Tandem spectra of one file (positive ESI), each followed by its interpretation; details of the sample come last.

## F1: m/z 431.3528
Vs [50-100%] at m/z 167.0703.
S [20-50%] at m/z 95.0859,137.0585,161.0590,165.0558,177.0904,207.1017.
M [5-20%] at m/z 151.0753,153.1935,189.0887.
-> Composition C28H47O3+; not identified further. A better scan would help confirm this. Estimated probability 0.92. Observed at 25.1 min.

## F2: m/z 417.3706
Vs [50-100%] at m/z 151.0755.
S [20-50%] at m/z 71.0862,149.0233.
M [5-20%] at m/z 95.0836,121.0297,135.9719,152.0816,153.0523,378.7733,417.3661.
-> Ion formula probably C28H49O2+. Likely class: Prenol lipids. Estimated probability 0.86. Observed at 25.1 min.
Structure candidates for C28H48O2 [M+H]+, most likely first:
- Beta-tocopherol, Cc1cc(O)c(C)c2c1OC(C)(CCCC(C)CCCC(C)CCCC(C)C)CC2: 20%
- Cc1cc2c(c(C)c1O)CCC(C)(CCCC(C)CCCC(C)CCCC(C)C)O2: 5%
- 2,3-dimethyl-6-phytylhydroquinone, CC(=CCc1cc(O)c(C)c(C)c1O)CCCC(C)CCCC(C)CCCC(C)C: 4%
- none of these: 71%

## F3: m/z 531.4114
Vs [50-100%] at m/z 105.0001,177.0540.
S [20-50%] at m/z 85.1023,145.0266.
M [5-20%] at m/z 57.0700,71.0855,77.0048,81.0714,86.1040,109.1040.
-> Low-mass fragments fit 71.0855 C5H11+, 57.0700 C4H9+. Observed at 25.2 min.

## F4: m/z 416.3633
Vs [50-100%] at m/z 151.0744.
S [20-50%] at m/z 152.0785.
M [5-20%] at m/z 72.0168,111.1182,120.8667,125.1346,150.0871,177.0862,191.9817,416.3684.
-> Ranked ion formulas (unconfirmed): C26H46N3O+ (score 0.14, explains 40%). Observed at 25.2 min.

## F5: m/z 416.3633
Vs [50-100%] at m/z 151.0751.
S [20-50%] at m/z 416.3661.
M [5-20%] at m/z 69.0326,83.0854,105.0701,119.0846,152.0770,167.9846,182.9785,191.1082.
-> Low-mass fragments fit 119.0846 C9H11+, 105.0701 C8H9+, 83.0854 C6H11+. Observed at 25.2 min.

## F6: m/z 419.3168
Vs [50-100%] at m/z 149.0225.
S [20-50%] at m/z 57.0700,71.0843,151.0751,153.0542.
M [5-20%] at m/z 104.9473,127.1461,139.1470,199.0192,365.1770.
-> Assigned ions: 149.0225 C8H5O3+, 71.0843 C5H11+. Ion formula probably C26H43O4+. Likely class: Benzene and substituted derivatives. Estimated probability 0.86. Observed at 25.2 min.

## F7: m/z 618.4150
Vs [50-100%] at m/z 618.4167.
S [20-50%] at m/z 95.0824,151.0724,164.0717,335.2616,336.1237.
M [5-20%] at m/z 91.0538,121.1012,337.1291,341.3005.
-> Low-mass fragments fit 121.1012 C9H13+, 91.0538 C7H7+. Observed at 25.3 min.

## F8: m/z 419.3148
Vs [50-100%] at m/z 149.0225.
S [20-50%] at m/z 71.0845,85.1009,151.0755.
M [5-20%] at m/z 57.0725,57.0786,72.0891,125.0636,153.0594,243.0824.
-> Likely formula C26H42O4 ([M+H]+, ion C26H43O4+). Likely class: Benzene and substituted derivatives. Estimated probability 0.88. Observed at 25.3 min.
Structure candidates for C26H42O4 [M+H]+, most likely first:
- Diisononyl phthalate, CC(C)CCCCCCOC(=O)c1ccccc1C(=O)OCCCCCCC(C)C: 13%
- Octyl decyl phthalate, CCCCCCCCCCOC(=O)c1ccccc1C(=O)OCCCCCCCC: 4%
- bis(4,5-dimethylheptyl) benzene-1,2-dicarboxylate, CCC(C)C(C)CCCOC(=O)c1ccccc1C(=O)OCCCC(C)C(C)CC: 4%
- none of these: 79%

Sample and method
Sample origin: Nepenthes x ventrata
Acquired on: Bruker Daltonics maXis series
Preparation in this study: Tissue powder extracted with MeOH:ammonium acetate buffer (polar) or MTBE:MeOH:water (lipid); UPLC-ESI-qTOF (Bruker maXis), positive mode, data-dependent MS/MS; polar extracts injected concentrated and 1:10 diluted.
Treatment: fed Drosophila melanogaster
Method: concentrated injection, positive mode
Time: 72 h
Extract: polar (methanol buffer)
Material: pitcher tissue
Data set: MetaboLights MTBLS1783 - GNPS Metabolomics Analysis Reveals Tissue-Specific Metabolite Compositions in Leaf Blade and Traps of Carnivorous Nepenthes Plants.
